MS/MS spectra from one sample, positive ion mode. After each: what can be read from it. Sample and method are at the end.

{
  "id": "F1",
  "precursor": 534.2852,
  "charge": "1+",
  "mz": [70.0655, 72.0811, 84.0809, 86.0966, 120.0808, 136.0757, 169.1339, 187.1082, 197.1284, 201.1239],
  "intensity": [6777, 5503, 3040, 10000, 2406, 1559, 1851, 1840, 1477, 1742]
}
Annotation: Fragments with one fitting formula: 120.0808 C8H10N+, 86.0966 C5H12N+, 84.0809 C5H10N+, 72.0811 C4H10N+, 70.0655 C4H8N+. Commonly read as 120.0808 (phenylalanine immonium), 86.0966 (leucine or isoleucine immonium), 84.0809 (lysine or pipecolate immonium), though other structures fit. No formula scored well. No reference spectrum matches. tR 2.3 min.

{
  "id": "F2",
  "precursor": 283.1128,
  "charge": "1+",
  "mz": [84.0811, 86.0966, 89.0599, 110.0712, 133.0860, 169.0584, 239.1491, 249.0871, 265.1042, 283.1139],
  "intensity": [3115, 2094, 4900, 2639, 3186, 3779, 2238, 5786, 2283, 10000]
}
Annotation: Fragments with one fitting formula: 89.0599 C4H9O2+, 86.0966 C5H12N+, 84.0811 C5H10N+. Commonly read as 89.0599 (polyethylene glycol unit), 86.0966 (leucine or isoleucine immonium), 84.0811 (lysine or pipecolate immonium), though other structures fit. No formula scored well. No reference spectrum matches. tR 0.7 min.

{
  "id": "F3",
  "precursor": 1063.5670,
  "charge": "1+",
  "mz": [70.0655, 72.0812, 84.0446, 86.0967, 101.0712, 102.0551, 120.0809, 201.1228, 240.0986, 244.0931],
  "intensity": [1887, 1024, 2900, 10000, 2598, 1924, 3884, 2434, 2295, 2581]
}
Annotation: Fragments with one fitting formula: 120.0809 C8H10N+, 102.0551 C4H8NO2+, 101.0712 C4H9N2O+, 86.0967 C5H12N+, 84.0446 C4H6NO+, 72.0812 C4H10N+, 70.0655 C4H8N+. Commonly read as 120.0809 (phenylalanine immonium), 86.0967 (leucine or isoleucine immonium), 84.0446 (glutamate or glutamine fragment), though other structures fit. No formula scored well. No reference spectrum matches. tR 3.3 min.

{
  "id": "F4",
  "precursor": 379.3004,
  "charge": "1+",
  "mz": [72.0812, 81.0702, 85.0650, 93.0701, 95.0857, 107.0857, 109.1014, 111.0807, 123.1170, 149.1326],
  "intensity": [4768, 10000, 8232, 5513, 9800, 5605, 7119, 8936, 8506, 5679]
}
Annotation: Fragments with one fitting formula: 149.1326 C11H17+, 123.1170 C9H15+, 111.0807 C7H11O+, 109.1014 C8H13+, 107.0857 C8H11+, 95.0857 C7H11+, 93.0701 C7H9+, 85.0650 C5H9O+, 81.0702 C6H9+, 72.0812 C4H10N+. No formula scored well. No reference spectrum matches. tR 2.8 min.

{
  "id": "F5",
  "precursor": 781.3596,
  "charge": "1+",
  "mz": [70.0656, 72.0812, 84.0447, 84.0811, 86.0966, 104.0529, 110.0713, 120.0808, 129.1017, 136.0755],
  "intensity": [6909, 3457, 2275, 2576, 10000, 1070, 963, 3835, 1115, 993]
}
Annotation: Fragments with one fitting formula: 120.0808 C8H10N+, 110.0713 C5H8N3+, 86.0966 C5H12N+, 84.0811 C5H10N+, 84.0447 C4H6NO+, 72.0812 C4H10N+, 70.0656 C4H8N+. Commonly read as 120.0808 (phenylalanine immonium), 86.0966 (leucine or isoleucine immonium), 84.0811 (lysine or pipecolate immonium), though other structures fit. No formula scored well. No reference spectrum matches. tR 2.8 min.

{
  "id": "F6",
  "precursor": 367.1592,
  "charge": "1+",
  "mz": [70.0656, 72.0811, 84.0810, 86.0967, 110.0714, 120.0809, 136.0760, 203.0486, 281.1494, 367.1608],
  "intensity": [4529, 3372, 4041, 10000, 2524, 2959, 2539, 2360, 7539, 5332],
  "ion": ["C4H8N+", "C4H10N+", "C5H10N+", "C5H12N+", "C5H8N3+", "C8H10N+", "C8H10NO+", "", "C14H21N2O4+ (C2H2N2O2 lost)", "C16H23N4O6+ (precursor)"]
}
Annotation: Ion formula probably C16H23N4O6+. Estimated probability 0.81. tR 1.8 min.

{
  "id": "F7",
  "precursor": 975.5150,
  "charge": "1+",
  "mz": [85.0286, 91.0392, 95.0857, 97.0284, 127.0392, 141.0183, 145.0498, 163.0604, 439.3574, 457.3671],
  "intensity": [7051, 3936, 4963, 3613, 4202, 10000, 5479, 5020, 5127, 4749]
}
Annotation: Fragments with one fitting formula: 127.0392 C6H7O3+, 95.0857 C7H11+, 91.0392 C3H7O3+, 85.0286 C4H5O2+. No formula scored well. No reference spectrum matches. tR 3.1 min.

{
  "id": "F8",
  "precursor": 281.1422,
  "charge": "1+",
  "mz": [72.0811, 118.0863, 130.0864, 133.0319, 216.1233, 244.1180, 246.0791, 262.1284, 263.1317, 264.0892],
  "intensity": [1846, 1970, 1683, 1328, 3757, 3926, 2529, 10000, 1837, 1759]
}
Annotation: Ion formula probably C11H22NO7+. The selected precursor is its M+1 isotope peak. Estimated probability 0.63. tR 0.3 min.

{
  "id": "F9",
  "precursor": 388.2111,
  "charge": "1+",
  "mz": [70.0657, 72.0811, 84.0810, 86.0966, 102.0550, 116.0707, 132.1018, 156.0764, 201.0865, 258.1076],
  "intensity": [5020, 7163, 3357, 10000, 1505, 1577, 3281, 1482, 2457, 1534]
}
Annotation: Fragments with one fitting formula: 156.0764 C6H10N3O2+, 116.0707 C5H10NO2+, 102.0550 C4H8NO2+, 86.0966 C5H12N+, 84.0810 C5H10N+, 72.0811 C4H10N+, 70.0657 C4H8N+. Commonly read as 86.0966 (leucine or isoleucine immonium), 84.0810 (lysine or pipecolate immonium), 70.0657 (proline immonium), though other structures fit. No formula scored well. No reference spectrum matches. tR 1.2 min.

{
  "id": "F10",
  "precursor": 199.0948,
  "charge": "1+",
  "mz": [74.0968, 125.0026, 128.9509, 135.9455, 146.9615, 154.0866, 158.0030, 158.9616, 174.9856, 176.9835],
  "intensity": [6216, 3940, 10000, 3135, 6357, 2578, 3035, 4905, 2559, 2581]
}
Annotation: Fragments with one fitting formula: 154.0866 C8H12NO2+. No formula scored well. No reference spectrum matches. tR 0.7 min.

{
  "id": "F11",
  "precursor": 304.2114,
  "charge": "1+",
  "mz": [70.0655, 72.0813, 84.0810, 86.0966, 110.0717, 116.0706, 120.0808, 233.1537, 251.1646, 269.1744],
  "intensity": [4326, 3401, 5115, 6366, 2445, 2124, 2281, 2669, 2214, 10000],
  "ion": ["", "", "", "", "", "", "", "C15H21O2+ (H9NO3 lost)", "C15H23O3+ (2 H2O + NH3 lost)", "C15H25O4+ (H2O + NH3 lost)"]
}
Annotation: Ion formula probably C15H30NO5+. Estimated probability 0.50. tR 2.0 min.

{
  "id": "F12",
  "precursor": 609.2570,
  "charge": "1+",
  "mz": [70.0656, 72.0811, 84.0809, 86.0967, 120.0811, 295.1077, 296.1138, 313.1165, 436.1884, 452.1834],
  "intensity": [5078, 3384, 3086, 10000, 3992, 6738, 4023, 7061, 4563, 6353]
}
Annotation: Fragments with one fitting formula: 120.0811 C8H10N+, 86.0967 C5H12N+, 84.0809 C5H10N+, 72.0811 C4H10N+, 70.0656 C4H8N+. Commonly read as 120.0811 (phenylalanine immonium), 86.0967 (leucine or isoleucine immonium), 84.0809 (lysine or pipecolate immonium), though other structures fit. No formula scored well. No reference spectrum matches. tR 3.0 min.

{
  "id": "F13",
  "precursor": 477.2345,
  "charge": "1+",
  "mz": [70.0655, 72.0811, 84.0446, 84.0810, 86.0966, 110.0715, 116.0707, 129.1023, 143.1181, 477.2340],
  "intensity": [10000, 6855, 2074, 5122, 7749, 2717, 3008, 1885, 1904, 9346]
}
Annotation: Fragments with one fitting formula: 116.0707 C5H10NO2+, 86.0966 C5H12N+, 84.0810 C5H10N+, 84.0446 C4H6NO+, 72.0811 C4H10N+, 70.0655 C4H8N+. Commonly read as 86.0966 (leucine or isoleucine immonium), 84.0810 (lysine or pipecolate immonium), 84.0446 (glutamate or glutamine fragment), though other structures fit. No formula scored well. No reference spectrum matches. tR 1.8 min.

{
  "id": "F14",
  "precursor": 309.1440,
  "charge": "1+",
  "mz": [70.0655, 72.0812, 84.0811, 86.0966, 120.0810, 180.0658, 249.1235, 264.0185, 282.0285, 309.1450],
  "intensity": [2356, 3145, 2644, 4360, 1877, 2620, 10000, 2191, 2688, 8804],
  "ion": ["C4H8N+", "C4H10N+", "C5H10N+", "C5H12N+", "C8H10N+ (C7H11NO5 lost)", "C9H10NO3+ (C6H11NO2 lost)", "C13H17N2O3+ (C2H4O2 lost)", "", "", "C15H21N2O5+ (precursor)"]
}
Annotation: Ion formula probably C15H21N2O5+. This spectrum alone may not be enough to confirm it. Estimated probability 0.60. tR 1.6 min.

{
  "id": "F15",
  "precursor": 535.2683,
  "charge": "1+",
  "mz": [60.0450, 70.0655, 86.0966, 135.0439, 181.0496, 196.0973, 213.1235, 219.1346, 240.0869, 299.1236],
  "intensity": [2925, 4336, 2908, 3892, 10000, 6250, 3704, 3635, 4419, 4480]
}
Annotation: Fragments with one fitting formula: 86.0966 C5H12N+, 70.0655 C4H8N+, 60.0450 C2H6NO+. Commonly read as 86.0966 (leucine or isoleucine immonium), 70.0655 (proline immonium), though other structures fit. No formula scored well. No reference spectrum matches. tR 1.5 min.

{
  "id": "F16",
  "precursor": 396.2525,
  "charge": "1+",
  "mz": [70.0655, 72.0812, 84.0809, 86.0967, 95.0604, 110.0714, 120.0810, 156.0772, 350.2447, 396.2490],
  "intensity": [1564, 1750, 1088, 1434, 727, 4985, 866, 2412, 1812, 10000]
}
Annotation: Fragments with one fitting formula: 120.0810 C8H10N+, 95.0604 C5H7N2+, 86.0967 C5H12N+, 84.0809 C5H10N+, 72.0812 C4H10N+, 70.0655 C4H8N+. Commonly read as 120.0810 (phenylalanine immonium), 86.0967 (leucine or isoleucine immonium), 84.0809 (lysine or pipecolate immonium), though other structures fit. No formula scored well. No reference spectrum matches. tR 2.6 min.

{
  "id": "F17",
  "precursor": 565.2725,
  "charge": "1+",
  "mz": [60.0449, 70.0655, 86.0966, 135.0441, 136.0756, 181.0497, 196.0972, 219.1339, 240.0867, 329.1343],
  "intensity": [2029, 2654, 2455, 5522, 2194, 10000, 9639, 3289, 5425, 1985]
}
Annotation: Fragments with one fitting formula: 86.0966 C5H12N+, 70.0655 C4H8N+, 60.0449 C2H6NO+. Commonly read as 86.0966 (leucine or isoleucine immonium), 70.0655 (proline immonium), though other structures fit. No formula scored well. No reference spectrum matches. tR 1.6 min.

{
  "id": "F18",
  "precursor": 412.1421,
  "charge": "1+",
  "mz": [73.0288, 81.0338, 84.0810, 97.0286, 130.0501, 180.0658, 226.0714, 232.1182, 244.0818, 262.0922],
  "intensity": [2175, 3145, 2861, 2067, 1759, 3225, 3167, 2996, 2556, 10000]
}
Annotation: Candidate ion formulas, none certain: C19H26NO7S+ (score 0.72, explains 92%). If C19H26NO7S+: peaks explained: 262.0922 C10H16NO7+, 244.0818 C10H14NO6+, 232.1182 C10H18NO5+, 226.0714 C10H12NO5+, 180.0658 C9H10NO3+, 97.0286 C5H5O2+, 81.0338 C5H5O+, 73.0288 C3H5O2+. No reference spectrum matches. tR 0.3 min.

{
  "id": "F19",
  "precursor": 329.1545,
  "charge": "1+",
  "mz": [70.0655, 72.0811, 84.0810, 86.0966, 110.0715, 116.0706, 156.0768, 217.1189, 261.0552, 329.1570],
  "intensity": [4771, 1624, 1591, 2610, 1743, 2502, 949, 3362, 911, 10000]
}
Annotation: Fragments with one fitting formula: 156.0768 C6H10N3O2+, 116.0706 C5H10NO2+, 86.0966 C5H12N+, 84.0810 C5H10N+, 72.0811 C4H10N+, 70.0655 C4H8N+. Commonly read as 86.0966 (leucine or isoleucine immonium), 84.0810 (lysine or pipecolate immonium), 70.0655 (proline immonium), though other structures fit. No formula scored well. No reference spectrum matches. tR 1.0 min.

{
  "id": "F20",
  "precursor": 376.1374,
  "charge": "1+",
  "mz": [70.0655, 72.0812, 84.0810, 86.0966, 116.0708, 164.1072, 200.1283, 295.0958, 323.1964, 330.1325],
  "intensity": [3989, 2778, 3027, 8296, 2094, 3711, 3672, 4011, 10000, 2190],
  "ion": ["C4H8N+", "C4H10N+", "C5H10N+", "C5H12N+", "C5H10NO2+", "C10H14NO+", "", "C18H15O4+ (CH7NO3 lost)", "", "C18H20NO5+ (CH2O2 lost)"]
}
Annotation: Ion formula probably C19H22NO7+. A better scan would help confirm this. Estimated probability 0.73. tR 2.0 min.

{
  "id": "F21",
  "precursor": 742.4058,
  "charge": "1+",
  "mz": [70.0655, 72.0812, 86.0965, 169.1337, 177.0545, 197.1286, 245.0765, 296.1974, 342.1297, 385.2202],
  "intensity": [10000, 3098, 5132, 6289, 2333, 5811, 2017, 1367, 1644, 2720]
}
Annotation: Fragments with one fitting formula: 86.0965 C5H12N+, 72.0812 C4H10N+, 70.0655 C4H8N+. Commonly read as 86.0965 (leucine or isoleucine immonium), 70.0655 (proline immonium), though other structures fit. No formula scored well. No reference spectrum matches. tR 2.6 min.

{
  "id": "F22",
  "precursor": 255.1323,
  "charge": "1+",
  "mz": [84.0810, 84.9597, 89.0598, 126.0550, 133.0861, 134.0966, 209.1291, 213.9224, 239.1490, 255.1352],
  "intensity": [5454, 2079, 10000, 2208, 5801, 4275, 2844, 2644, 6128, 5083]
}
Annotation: Fragments with one fitting formula: 134.0966 C9H12N+, 89.0598 C4H9O2+, 84.0810 C5H10N+. Commonly read as 89.0598 (polyethylene glycol unit), 84.0810 (lysine or pipecolate immonium), though other structures fit. No formula scored well. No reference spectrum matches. tR 1.1 min.

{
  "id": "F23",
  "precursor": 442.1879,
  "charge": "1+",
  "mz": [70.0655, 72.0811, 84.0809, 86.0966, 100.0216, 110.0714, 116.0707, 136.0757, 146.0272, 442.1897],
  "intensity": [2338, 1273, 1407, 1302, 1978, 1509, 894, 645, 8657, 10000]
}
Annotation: Fragments with one fitting formula: 116.0707 C5H10NO2+, 86.0966 C5H12N+, 84.0809 C5H10N+, 72.0811 C4H10N+, 70.0655 C4H8N+. Commonly read as 86.0966 (leucine or isoleucine immonium), 84.0809 (lysine or pipecolate immonium), 70.0655 (proline immonium), though other structures fit. No formula scored well. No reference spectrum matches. tR 1.7 min.

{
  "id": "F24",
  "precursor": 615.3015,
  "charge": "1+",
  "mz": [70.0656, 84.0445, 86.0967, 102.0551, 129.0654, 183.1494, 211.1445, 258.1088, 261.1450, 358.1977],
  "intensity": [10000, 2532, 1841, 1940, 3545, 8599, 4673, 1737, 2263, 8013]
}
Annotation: Fragments with one fitting formula: 129.0654 C5H9N2O2+, 102.0551 C4H8NO2+, 86.0967 C5H12N+, 84.0445 C4H6NO+, 70.0656 C4H8N+. Commonly read as 86.0967 (leucine or isoleucine immonium), 84.0445 (glutamate or glutamine fragment), 70.0656 (proline immonium), though other structures fit. No formula scored well. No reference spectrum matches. tR 1.5 min.

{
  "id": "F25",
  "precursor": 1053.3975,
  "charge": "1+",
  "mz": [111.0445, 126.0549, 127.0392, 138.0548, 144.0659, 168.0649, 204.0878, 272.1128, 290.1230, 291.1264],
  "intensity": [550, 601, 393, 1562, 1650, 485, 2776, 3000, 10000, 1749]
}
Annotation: Fragments with one fitting formula: 144.0659 C6H10NO3+, 111.0445 C6H7O2+. No formula scored well. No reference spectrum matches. tR 1.6 min.

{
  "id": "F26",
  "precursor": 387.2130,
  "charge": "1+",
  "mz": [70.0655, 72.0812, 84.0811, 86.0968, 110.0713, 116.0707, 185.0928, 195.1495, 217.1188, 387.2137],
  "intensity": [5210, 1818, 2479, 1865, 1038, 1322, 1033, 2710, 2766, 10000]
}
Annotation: Fragments with one fitting formula: 116.0707 C5H10NO2+, 110.0713 C5H8N3+, 86.0968 C5H12N+, 84.0811 C5H10N+, 72.0812 C4H10N+, 70.0655 C4H8N+. Commonly read as 110.0713 (histidine immonium), 86.0968 (leucine or isoleucine immonium), 84.0811 (lysine or pipecolate immonium), though other structures fit. Candidate ion formulas, none certain: C18H31N2O7+ (score 0.49, explains 92%). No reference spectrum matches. tR 0.6 min.

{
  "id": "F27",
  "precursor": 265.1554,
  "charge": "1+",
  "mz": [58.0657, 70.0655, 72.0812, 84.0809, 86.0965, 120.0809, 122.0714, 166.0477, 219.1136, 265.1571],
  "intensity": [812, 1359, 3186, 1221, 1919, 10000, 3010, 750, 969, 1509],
  "ion": ["C3H8N+", "C4H8N+ (C10H13NO3 lost)", "C4H10N+ (C10H11NO3 lost)", "C5H10N+ (C9H11NO3 lost)", "C5H12N+ (C9H9NO3 lost)", "C8H10N+ (C6H11NO3 lost)", "", "", "C12H15N2O2+ (C2H6O lost)", "C14H21N2O3+ (precursor)"]
}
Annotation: [M+H]+ of C14H20N2O3; probably Phenylalanylvaline, CC(C)C(NC(=O)C(N)Cc1ccccc1)C(=O)O or a near isomer. Likely class: Carboxylic acids and derivatives. Estimated probability 0.85. tR 1.6 min.
Chance of each structure for C14H20N2O3 [M+H]+: Phenylalanylvaline, CC(C)C(NC(=O)C(N)Cc1ccccc1)C(=O)O: 85% | other: 15%

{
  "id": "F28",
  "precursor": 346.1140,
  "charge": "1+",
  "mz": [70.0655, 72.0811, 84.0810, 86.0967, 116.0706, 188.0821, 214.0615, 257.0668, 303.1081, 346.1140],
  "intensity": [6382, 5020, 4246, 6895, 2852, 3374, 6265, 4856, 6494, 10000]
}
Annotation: Mass differences fit HNCO to 303.1081. Fragments with one fitting formula: 116.0706 C5H10NO2+, 86.0967 C5H12N+, 84.0810 C5H10N+, 72.0811 C4H10N+, 70.0655 C4H8N+. Commonly read as 86.0967 (leucine or isoleucine immonium), 84.0810 (lysine or pipecolate immonium), 70.0655 (proline immonium), though other structures fit. No formula scored well. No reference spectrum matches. tR 1.5 min.

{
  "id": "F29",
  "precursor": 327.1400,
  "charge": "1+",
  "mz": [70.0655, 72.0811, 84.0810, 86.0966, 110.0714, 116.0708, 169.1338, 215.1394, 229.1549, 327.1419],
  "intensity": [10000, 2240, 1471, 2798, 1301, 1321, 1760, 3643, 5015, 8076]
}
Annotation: Candidate ion formulas, none certain: C11H23N2O9+ (score 0.61, explains 69%). If right, neutral C11H22N2O9, [M+H]+. If C11H23N2O9+: assigned ions: 215.1394 C10H19N2O3+, 169.1338 C9H17N2O+, 116.0708 C5H10NO2+, 86.0966 C5H12N+, 84.0810 C5H10N+, 72.0811 C4H10N+, 70.0655 C4H8N+. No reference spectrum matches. tR 2.0 min.

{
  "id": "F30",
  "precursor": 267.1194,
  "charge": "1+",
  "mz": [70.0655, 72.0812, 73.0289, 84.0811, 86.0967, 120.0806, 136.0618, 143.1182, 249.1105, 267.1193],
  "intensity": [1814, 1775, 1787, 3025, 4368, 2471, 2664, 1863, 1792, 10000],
  "ion": ["C4H8N+ (C6H7N5O3 lost)", "C4H10N+ (C6H5N5O3 lost)", "C3H5O2+ (C7H10N6O lost)", "C5H10N+ (C5H5N5O3 lost)", "C5H12N+ (C5H3N5O3 lost)", "", "C5H6N5+ (C5H9NO3 lost)", "C7H15N2O+ (C3N4O2 lost)", "C10H13N6O2+ (H2O lost)", "C10H15N6O3+ (precursor)"]
}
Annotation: Ion formula probably C10H15N6O3+. Estimated probability 0.59. tR 1.5 min.

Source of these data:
Source: Mus musculus
Mass spectrometer: Q Exactive
Material: feces
Method: C18 UHPLC, Q Exactive, positive mode
Strain: C57BL/6N
Project: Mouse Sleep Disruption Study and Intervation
Keywords: Sleep Disruption
